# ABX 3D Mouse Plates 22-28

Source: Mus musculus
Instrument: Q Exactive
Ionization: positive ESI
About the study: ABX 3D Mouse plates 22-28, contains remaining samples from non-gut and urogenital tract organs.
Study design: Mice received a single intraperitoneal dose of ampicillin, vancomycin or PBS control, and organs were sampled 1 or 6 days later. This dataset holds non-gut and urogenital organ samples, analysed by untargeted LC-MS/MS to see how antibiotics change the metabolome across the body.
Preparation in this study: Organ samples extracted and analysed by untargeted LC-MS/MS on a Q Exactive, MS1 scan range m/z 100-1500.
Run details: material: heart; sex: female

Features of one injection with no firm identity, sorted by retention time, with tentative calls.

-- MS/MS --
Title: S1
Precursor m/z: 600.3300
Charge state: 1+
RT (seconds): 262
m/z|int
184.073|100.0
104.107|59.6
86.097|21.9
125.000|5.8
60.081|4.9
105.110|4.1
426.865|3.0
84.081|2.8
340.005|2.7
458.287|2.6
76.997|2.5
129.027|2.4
Ion C30H51NO9P+, likely [M+H]+ of C30H50NO9P; structure open. Class: Glycerophospholipids. (p = 0.72).
Annotated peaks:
60.081 C3H10N+
86.097 C5H12N+
104.107 C5H14NO+
125.000 C2H6O4P+
184.073 C5H15NO4P+

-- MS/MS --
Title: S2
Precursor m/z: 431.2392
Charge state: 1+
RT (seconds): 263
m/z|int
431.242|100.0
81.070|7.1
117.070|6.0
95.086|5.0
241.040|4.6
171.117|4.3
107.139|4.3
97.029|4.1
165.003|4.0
Ion formula probably C23H36NaO6+. This scan alone may not settle the call. (p = 0.78).
Annotated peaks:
81.070 C6H9+
95.086 C7H11+
97.029 C5H5O2+
117.070 C9H9+
171.117 C13H15+
431.242 C23H36NaO6+ precursor

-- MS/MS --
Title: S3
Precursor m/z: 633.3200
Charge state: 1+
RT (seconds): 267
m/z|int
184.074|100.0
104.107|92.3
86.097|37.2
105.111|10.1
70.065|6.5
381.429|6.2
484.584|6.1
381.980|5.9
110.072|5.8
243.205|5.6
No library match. No formula scored well. By mass alone: 110.072 C5H8N3+, 104.107 C5H14NO+, 86.097 C5H12N+, 70.065 C4H8N+.

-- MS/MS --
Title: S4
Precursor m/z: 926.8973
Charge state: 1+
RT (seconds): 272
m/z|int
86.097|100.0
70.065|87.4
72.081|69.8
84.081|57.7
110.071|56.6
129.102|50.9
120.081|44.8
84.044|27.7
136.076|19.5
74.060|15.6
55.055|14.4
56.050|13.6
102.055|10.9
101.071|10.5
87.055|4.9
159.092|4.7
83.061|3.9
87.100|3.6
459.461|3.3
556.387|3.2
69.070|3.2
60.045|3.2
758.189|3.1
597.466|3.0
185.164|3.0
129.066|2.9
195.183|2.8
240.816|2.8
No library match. No formula scored well. By mass alone: 136.076 C8H10NO+, 120.081 C8H10N+, 110.071 C5H8N3+, 102.055 C4H8NO2+, 101.071 C4H9N2O+, 86.097 C5H12N+, 84.081 C5H10N+, 84.044 C4H6NO+, 74.060 C3H8NO+, 72.081 C4H10N+, 70.065 C4H8N+, 56.050 C3H6N+, 55.055 C4H7+.

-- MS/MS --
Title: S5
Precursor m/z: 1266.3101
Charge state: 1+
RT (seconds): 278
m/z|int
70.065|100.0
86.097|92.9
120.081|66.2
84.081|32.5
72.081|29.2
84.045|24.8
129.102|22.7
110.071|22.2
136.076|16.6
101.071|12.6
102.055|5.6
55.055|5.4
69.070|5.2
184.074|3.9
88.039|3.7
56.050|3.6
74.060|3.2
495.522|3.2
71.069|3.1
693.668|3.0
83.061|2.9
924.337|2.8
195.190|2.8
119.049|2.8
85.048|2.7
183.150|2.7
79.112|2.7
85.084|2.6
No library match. No formula scored well. By mass alone: 136.076 C8H10NO+, 129.102 C6H13N2O+, 120.081 C8H10N+, 110.071 C5H8N3+, 102.055 C4H8NO2+, 101.071 C4H9N2O+, 86.097 C5H12N+, 84.081 C5H10N+, 84.045 C4H6NO+, 72.081 C4H10N+, 70.065 C4H8N+, 69.070 C5H9+, 55.055 C4H7+.

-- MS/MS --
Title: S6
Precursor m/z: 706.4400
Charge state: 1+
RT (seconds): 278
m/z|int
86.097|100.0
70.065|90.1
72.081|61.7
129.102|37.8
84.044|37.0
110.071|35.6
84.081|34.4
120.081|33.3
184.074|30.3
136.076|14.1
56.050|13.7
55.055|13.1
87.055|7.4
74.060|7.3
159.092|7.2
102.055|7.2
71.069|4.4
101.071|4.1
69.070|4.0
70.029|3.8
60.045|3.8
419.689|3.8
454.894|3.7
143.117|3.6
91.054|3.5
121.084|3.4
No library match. No formula scored well. By mass alone: 159.092 C10H11N2+, 136.076 C8H10NO+, 129.102 C6H13N2O+, 120.081 C8H10N+, 110.071 C5H8N3+, 102.055 C4H8NO2+, 87.055 C3H7N2O+, 86.097 C5H12N+, 84.081 C5H10N+, 84.044 C4H6NO+, 74.060 C3H8NO+, 72.081 C4H10N+, 70.065 C4H8N+, 56.050 C3H6N+, 55.055 C4H7+.

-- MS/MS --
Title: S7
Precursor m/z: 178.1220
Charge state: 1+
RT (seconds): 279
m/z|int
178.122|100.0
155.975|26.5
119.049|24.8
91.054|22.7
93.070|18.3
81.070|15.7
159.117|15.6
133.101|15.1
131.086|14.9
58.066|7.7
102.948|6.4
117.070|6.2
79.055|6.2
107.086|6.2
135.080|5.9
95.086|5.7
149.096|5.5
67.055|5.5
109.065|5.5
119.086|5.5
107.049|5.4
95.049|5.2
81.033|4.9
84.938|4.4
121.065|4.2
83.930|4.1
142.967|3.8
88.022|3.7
Ion formula probably C11H16NO+. (p = 0.54).
Annotated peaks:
58.066 C3H8N+ (loss of C8H8O)
67.055 C5H7+ (loss of C6H9NO)
79.055 C6H7+ (loss of C5H9NO)
81.033 C5H5O+ (loss of C6H11N)
81.070 C6H9+ (loss of C5H7NO)
91.054 C7H7+ (loss of C4H9NO)
93.070 C7H9+ (loss of C4H7NO)
95.049 C6H7O+ (loss of C5H9N)
95.086 C7H11+ (loss of C4H5NO)
107.049 C7H7O+ (loss of C4H9N)
107.086 C8H11+ (loss of C3H5NO)
109.065 C7H9O+ (loss of C4H7N)
117.070 C9H9+ (loss of C2H7NO)
119.049 C8H7O+ (loss of C3H9N)
119.086 C9H11+ (loss of C2H5NO)
121.065 C8H9O+ (loss of C3H7N)
131.086 C10H11+ (loss of CH5NO)
133.101 C10H13+ (loss of CH3NO)
135.080 C9H11O+ (loss of C2H5N)
149.096 C10H13O+ (loss of CH3N)
178.122 C11H16NO+ precursor

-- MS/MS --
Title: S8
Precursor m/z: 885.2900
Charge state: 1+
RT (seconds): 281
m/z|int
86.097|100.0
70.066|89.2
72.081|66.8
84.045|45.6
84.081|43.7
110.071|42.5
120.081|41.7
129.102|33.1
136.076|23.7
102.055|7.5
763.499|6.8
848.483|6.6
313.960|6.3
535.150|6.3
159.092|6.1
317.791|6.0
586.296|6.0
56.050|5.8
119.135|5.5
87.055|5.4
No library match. No formula scored well. By mass alone: 159.092 C10H11N2+, 136.076 C8H10NO+, 129.102 C6H13N2O+, 120.081 C8H10N+, 110.071 C5H8N3+, 102.055 C4H8NO2+, 87.055 C3H7N2O+, 86.097 C5H12N+, 84.081 C5H10N+, 84.045 C4H6NO+, 72.081 C4H10N+, 70.066 C4H8N+, 56.050 C3H6N+.

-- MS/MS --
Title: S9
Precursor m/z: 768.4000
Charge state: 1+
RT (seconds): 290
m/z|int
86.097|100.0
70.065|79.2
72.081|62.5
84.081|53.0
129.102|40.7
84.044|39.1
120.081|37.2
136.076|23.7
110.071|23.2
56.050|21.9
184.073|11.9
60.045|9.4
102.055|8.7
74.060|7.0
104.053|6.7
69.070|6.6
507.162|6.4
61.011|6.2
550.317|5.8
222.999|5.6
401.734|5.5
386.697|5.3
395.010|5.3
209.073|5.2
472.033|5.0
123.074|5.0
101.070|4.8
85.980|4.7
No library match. No formula scored well. By mass alone: 136.076 C8H10NO+, 129.102 C6H13N2O+, 120.081 C8H10N+, 110.071 C5H8N3+, 102.055 C4H8NO2+, 86.097 C5H12N+, 84.081 C5H10N+, 84.044 C4H6NO+, 74.060 C3H8NO+, 72.081 C4H10N+, 70.065 C4H8N+, 69.070 C5H9+, 60.045 C2H6NO+, 56.050 C3H6N+.

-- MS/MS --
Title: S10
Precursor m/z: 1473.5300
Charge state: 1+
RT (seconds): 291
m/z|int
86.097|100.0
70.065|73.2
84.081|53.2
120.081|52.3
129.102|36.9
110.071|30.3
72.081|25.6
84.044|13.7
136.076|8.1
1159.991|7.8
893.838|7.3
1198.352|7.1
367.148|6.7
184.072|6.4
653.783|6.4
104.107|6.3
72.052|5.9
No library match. No formula scored well. By mass alone: 136.076 C8H10NO+, 129.102 C6H13N2O+, 120.081 C8H10N+, 110.071 C5H8N3+, 104.107 C5H14NO+, 86.097 C5H12N+, 84.081 C5H10N+, 84.044 C4H6NO+, 72.081 C4H10N+, 70.065 C4H8N+.

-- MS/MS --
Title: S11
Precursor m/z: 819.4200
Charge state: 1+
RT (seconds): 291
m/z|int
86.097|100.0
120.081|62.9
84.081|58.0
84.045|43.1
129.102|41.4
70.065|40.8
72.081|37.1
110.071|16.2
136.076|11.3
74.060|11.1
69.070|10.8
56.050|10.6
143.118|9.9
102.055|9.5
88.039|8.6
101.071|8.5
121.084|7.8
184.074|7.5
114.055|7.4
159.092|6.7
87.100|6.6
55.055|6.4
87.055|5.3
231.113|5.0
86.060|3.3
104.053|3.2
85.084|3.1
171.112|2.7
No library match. No formula scored well. By mass alone: 159.092 C10H11N2+, 136.076 C8H10NO+, 129.102 C6H13N2O+, 120.081 C8H10N+, 114.055 C5H8NO2+, 110.071 C5H8N3+, 102.055 C4H8NO2+, 101.071 C4H9N2O+, 88.039 C3H6NO2+, 87.055 C3H7N2O+, 86.097 C5H12N+, 84.081 C5H10N+, 84.045 C4H6NO+, 74.060 C3H8NO+, 72.081 C4H10N+, 70.065 C4H8N+, 69.070 C5H9+, 56.050 C3H6N+, 55.055 C4H7+.

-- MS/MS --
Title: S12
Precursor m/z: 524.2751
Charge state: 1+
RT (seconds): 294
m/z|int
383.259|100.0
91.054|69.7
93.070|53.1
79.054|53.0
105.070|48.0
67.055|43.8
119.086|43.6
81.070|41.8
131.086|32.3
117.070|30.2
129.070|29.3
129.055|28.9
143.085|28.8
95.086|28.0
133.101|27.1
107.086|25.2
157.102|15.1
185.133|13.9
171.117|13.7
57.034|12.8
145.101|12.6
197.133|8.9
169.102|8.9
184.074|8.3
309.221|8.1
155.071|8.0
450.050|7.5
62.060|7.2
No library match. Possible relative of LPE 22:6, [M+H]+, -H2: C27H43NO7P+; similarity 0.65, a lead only. Ranked ion formulas (unconfirmed): C29H38N3O6+ 0.35; C27H43NO7P+ 0.09. By mass alone: 171.117 C13H15+, 169.102 C13H13+, 157.102 C12H13+, 155.071 C8H11O3+, 145.101 C11H13+, 143.085 C11H11+, 133.101 C10H13+, 131.086 C10H11+, 129.070 C10H9+, 129.055 C6H9O3+, 119.086 C9H11+, 117.070 C9H9+, 107.086 C8H11+, 105.070 C8H9+, 95.086 C7H11+, 93.070 C7H9+, 91.054 C7H7+, 81.070 C6H9+, 79.054 C6H7+, 67.055 C5H7+, 62.060 C2H8NO+, 57.034 C3H5O+.

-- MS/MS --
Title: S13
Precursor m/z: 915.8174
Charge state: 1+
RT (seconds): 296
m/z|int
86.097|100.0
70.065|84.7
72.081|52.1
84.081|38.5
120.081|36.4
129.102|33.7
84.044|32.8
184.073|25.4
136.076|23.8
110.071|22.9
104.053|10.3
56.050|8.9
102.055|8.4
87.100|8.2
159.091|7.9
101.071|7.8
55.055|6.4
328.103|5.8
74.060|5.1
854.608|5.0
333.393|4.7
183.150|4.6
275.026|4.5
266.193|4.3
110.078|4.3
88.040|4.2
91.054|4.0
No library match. No formula scored well. By mass alone: 159.091 C10H11N2+, 136.076 C8H10NO+, 129.102 C6H13N2O+, 120.081 C8H10N+, 110.071 C5H8N3+, 102.055 C4H8NO2+, 101.071 C4H9N2O+, 86.097 C5H12N+, 84.081 C5H10N+, 84.044 C4H6NO+, 74.060 C3H8NO+, 72.081 C4H10N+, 70.065 C4H8N+, 56.050 C3H6N+, 55.055 C4H7+.

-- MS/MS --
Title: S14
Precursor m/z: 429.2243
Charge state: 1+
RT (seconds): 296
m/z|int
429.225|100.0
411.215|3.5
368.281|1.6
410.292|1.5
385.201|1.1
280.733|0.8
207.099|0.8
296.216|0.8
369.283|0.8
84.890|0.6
Ion formula probably C23H34NaO6+.

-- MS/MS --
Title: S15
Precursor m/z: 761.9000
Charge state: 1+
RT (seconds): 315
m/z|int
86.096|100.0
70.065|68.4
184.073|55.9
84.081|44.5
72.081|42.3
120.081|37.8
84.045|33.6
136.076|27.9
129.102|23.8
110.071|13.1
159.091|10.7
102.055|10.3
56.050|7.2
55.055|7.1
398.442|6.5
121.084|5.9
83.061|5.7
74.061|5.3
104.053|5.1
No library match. No formula scored well. By mass alone: 159.091 C10H11N2+, 136.076 C8H10NO+, 129.102 C6H13N2O+, 120.081 C8H10N+, 110.071 C5H8N3+, 102.055 C4H8NO2+, 86.096 C5H12N+, 84.081 C5H10N+, 84.045 C4H6NO+, 83.061 C4H7N2+, 74.061 C3H8NO+, 72.081 C4H10N+, 70.065 C4H8N+, 56.050 C3H6N+, 55.055 C4H7+.

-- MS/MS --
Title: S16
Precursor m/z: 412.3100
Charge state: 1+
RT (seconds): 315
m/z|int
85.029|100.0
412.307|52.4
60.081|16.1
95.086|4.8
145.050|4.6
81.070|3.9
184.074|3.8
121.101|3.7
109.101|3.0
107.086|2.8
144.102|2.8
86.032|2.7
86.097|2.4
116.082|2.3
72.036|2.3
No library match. No formula scored well. By mass alone: 85.029 C4H5O2+, 60.081 C3H10N+.

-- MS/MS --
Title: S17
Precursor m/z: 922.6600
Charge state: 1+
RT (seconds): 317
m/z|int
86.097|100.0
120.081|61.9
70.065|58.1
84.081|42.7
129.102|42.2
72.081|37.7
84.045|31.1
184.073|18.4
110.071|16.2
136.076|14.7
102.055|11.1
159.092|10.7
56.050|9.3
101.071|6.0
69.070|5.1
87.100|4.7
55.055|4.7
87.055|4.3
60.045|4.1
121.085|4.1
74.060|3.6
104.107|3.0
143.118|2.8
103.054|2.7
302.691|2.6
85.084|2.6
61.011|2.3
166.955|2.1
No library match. No formula scored well. By mass alone: 159.092 C10H11N2+, 136.076 C8H10NO+, 129.102 C6H13N2O+, 120.081 C8H10N+, 110.071 C5H8N3+, 102.055 C4H8NO2+, 101.071 C4H9N2O+, 86.097 C5H12N+, 84.081 C5H10N+, 84.045 C4H6NO+, 72.081 C4H10N+, 70.065 C4H8N+, 69.070 C5H9+, 56.050 C3H6N+.

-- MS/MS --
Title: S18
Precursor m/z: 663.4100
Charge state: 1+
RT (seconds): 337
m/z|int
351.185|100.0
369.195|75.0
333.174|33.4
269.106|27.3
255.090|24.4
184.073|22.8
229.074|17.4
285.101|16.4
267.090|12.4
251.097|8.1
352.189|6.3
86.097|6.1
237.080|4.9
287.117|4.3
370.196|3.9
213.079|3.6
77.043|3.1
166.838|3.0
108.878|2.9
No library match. Ranked ion formulas (unconfirmed): C29H65N2O10P2+ 0.35. By mass alone: 86.097 C5H12N+.

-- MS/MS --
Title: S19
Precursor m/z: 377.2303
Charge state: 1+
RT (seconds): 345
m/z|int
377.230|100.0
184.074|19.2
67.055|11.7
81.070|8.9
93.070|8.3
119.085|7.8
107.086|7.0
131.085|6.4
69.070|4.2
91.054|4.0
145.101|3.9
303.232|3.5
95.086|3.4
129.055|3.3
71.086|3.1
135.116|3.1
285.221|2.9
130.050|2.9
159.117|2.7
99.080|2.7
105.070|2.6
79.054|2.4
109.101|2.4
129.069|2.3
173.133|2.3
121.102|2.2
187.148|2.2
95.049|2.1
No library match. No formula scored well. By mass alone: 173.133 C13H17+, 159.117 C12H15+, 145.101 C11H13+, 135.116 C10H15+, 131.085 C10H11+, 130.050 C5H8NO3+, 129.055 C6H9O3+, 121.102 C9H13+, 119.085 C9H11+, 109.101 C8H13+, 107.086 C8H11+, 105.070 C8H9+, 99.080 C6H11O+, 95.086 C7H11+, 93.070 C7H9+, 91.054 C7H7+, 81.070 C6H9+, 79.054 C6H7+, 71.086 C5H11+, 69.070 C5H9+, 67.055 C5H7+.
